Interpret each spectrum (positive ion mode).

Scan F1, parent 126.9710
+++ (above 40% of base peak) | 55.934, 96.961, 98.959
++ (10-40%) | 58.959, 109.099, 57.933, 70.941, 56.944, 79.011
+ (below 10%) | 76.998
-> Reads as inorganic or metal-containing ion. Retention 831 s.

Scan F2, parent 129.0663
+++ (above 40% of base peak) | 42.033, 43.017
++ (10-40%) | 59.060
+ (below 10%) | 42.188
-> Tentative composition C5H9N2O2+. Retention 794 s.
Candidates, with the chance of each: CC(=O)NCC(N)C(=O)O as [M+H-H2O]+, p=9%; N-(2-oxoazetidin-3-yl)acetamide, CC(=O)NC1CNC1=O as [M+H]+, p=4%; none of these, p=87%
Assigned peaks: 42.033: C2H4N+ (loss of C3H5NO2); 43.017: C2H3O+ (loss of C3H6N2O); 59.060: C2H7N2+ (loss of C3H2O2)

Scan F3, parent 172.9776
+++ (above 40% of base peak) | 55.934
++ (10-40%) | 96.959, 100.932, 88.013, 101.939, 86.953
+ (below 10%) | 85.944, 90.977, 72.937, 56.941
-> Reads as inorganic or metal-containing ion. Retention 822 s.

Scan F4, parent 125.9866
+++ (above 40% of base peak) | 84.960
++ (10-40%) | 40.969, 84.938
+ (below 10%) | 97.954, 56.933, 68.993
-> Reads as inorganic or metal-containing ion. A better scan would help confirm this. Retention 827 s.

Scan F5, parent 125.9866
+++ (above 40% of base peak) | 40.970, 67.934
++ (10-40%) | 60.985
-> Reads as inorganic or metal-containing ion. A better scan would help confirm this. Retention 823 s.

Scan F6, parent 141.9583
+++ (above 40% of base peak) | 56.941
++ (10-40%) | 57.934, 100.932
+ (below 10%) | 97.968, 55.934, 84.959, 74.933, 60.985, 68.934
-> Reads as inorganic or metal-containing ion. Retention 811 s.

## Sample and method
Source: Penicillium atrosanguineum
MS platform: 6545 Q-TOF LC/MS
Preparation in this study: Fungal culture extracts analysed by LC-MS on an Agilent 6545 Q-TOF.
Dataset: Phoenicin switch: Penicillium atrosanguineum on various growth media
